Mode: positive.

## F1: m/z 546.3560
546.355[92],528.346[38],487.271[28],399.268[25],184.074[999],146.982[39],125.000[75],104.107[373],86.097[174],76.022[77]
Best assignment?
Likely the lipid LPC 20:3 (C28H52NO7P, [M+H]+). Confidence 0.71. RT = 614 s

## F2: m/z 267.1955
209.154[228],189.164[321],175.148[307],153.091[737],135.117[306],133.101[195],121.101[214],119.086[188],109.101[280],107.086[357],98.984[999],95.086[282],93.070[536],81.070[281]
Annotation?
Composition C16H27O3+; not identified further. Confidence 1.00. RT = 624 s

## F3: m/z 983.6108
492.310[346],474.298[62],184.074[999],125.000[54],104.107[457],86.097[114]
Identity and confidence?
A weak lead: LPC 16:2, C24H46NO7P, [2M+H]+. Another ion of the same compound would help confirm this. Confidence 0.66. RT = 571 s

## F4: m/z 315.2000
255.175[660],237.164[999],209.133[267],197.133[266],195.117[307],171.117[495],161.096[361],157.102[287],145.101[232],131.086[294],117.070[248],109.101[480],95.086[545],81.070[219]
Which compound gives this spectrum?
By mass alone: 109.101 C8H13+, 95.086 C7H11+, 81.070 C6H9+. RT = 635 s

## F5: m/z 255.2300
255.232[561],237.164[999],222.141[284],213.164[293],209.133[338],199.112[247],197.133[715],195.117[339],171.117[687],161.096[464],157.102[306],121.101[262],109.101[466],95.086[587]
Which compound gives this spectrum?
By mass alone: 109.101 C8H13+. RT = 633 s

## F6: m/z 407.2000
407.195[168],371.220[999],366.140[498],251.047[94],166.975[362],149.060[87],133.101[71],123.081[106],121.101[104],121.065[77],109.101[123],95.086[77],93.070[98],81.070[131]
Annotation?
By mass alone: 123.081 C8H11O+, 121.101 C9H13+, 109.101 C8H13+, 93.070 C7H9+, 81.070 C6H9+. RT = 626 s

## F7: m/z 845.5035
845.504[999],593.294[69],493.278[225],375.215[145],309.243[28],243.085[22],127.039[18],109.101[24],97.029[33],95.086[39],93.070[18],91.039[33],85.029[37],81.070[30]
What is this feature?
By mass alone: 97.029 C5H5O2+, 95.086 C7H11+, 91.039 C3H7O3+, 85.029 C4H5O2+, 81.070 C6H9+. RT = 639 s

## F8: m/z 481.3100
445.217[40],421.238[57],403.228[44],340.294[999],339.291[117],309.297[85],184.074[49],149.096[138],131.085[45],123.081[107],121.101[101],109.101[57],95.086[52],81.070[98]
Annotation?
By mass alone: 149.096 C10H13O+, 123.081 C8H11O+, 121.101 C9H13+, 109.101 C8H13+, 81.070 C6H9+. RT = 619 s

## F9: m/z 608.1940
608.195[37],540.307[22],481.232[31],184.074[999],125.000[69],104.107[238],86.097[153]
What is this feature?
By mass alone: 104.107 C5H14NO+, 86.097 C5H12N+. Often a marker: 104.107 (choline); isomers are possible. RT = 587 s

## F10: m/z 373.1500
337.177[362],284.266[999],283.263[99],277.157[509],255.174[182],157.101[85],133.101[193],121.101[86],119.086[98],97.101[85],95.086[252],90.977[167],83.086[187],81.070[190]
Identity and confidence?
By mass alone: 133.101 C10H13+, 119.086 C9H11+, 95.086 C7H11+, 83.086 C6H11+, 81.070 C6H9+. RT = 642 s

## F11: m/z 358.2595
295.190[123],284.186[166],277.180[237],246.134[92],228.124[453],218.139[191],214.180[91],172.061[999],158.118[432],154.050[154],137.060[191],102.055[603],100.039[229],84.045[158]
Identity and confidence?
C19H36NO5+; most likely C19H35NO5 as [M+H]+. No structure assigned. Confidence 0.88. RT = 634 s

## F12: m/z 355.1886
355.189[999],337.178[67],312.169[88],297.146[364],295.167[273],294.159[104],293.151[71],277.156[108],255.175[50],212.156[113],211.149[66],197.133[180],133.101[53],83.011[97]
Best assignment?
C20H28NaO4+; most likely C20H28O4 as [M+Na]+. No structure assigned. Confidence 0.87. RT = 579 s

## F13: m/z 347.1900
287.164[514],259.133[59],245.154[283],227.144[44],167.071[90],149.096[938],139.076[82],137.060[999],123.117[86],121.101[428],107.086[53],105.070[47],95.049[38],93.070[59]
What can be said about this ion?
By mass alone: 149.096 C10H13O+, 123.117 C9H15+, 121.101 C9H13+, 107.086 C8H11+, 93.070 C7H9+. RT = 569 s

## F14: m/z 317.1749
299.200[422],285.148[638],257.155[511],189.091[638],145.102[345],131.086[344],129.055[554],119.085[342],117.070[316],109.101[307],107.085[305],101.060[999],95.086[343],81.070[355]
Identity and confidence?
A weak lead: FA 18:7;O2 methyl ester, C19H24O4, [M+H]+. Confidence 0.76. RT = 629 s

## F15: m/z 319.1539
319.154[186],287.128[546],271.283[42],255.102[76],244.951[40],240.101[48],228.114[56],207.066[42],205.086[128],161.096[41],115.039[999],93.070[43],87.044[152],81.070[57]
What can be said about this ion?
C18H23O5+; most likely C18H22O5 as [M+H]+. No structure assigned. Confidence 0.83. RT = 585 s

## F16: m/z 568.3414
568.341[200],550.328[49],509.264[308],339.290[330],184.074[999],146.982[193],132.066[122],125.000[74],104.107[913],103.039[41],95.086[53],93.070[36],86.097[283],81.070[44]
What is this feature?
Likely the lipid LPC 22:6 (C30H50NO7P, [M+H]+). Confidence 0.77. RT = 610 s

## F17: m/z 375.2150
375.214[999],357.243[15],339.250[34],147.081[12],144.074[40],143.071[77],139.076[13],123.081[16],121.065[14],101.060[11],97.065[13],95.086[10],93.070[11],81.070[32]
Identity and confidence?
Tentative composition C20H32NaO5+. Confidence 0.68. RT = 636 s.
Possible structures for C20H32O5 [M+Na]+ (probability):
Thromboxane A2, CCCCCC(O)C=CC1OC2CC(O2)C1CC=CCCCC(=O)O (33%)
something else (67%)

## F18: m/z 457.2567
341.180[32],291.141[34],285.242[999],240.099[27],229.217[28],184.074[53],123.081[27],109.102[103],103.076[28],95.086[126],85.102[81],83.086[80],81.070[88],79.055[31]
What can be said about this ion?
Likely the lipid LPG 14:0 (C20H41O9P, [M+H]+). Confidence 0.82. RT = 581 s

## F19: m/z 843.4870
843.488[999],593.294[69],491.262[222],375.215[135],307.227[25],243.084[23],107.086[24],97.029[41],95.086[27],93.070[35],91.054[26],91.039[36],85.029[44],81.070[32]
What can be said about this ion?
By mass alone: 97.029 C5H5O2+, 93.070 C7H9+, 91.039 C3H7O3+, 85.029 C4H5O2+, 81.070 C6H9+. RT = 627 s

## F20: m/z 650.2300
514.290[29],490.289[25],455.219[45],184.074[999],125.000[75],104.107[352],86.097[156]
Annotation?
By mass alone: 104.107 C5H14NO+, 86.097 C5H12N+. Often a marker: 104.107 (choline); isomers are possible. RT = 574 s

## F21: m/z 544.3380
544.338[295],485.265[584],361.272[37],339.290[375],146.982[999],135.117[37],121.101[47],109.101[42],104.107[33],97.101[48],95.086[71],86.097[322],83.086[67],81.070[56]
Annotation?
Likely the lipid LPC 18:1 (C26H52NO7P, [M+Na]+). Confidence 0.89. RT = 614 s

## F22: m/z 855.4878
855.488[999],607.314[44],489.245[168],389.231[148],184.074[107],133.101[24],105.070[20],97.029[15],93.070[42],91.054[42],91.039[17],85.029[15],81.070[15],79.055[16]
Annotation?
By mass alone: 133.101 C10H13+, 105.070 C8H9+, 93.070 C7H9+, 91.054 C7H7+, 91.039 C3H7O3+. Often a marker: 91.054 (benzyl or tropylium); isomers are possible. RT = 635 s

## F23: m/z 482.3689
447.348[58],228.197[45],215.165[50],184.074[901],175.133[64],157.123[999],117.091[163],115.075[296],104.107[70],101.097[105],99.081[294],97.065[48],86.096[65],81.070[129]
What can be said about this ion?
By mass alone: 157.123 C9H17O2+, 117.091 C6H13O2+, 115.075 C6H11O2+, 99.081 C6H11O+, 81.070 C6H9+. RT = 584 s

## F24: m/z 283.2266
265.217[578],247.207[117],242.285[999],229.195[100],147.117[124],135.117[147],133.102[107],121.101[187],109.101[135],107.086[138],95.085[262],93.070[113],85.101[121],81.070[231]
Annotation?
Composition C17H31O3+; not identified further. Confidence 0.99. RT = 619 s

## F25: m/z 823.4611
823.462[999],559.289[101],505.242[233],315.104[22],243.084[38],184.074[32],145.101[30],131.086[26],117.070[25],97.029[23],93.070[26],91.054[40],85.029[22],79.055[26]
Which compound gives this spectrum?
By mass alone: 145.101 C11H13+, 131.086 C10H11+, 93.070 C7H9+, 91.054 C7H7+, 79.055 C6H7+. Often a marker: 91.054 (benzyl or tropylium); isomers are possible. RT = 627 s

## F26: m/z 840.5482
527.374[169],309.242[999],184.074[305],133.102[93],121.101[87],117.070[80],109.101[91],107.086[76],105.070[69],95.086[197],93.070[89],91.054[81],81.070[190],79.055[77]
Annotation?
By mass alone: 133.102 C10H13+, 109.101 C8H13+, 95.086 C7H11+, 93.070 C7H9+, 81.070 C6H9+. RT = 641 s

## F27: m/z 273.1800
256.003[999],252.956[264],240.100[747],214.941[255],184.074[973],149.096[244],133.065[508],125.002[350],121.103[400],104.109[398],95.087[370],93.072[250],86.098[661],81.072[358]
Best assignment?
No annotation. RT = 568 s

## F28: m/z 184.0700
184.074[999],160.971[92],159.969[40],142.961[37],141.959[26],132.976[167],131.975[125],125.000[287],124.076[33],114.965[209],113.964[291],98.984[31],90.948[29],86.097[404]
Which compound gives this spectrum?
No annotation. RT = 565 s

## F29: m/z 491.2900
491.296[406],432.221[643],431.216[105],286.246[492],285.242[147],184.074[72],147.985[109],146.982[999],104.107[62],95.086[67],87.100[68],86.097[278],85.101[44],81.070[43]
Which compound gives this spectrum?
By mass alone: 104.107 C5H14NO+, 95.086 C7H11+, 86.097 C5H12N+. RT = 574 s

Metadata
Sample origin: Pseudo-nitzschia subpacifica
Acquired on: Q-Exactive
Extract: unfiltered
Material: culture dissolved organic matter
Data set: Pseudonitzschia Metabolomes
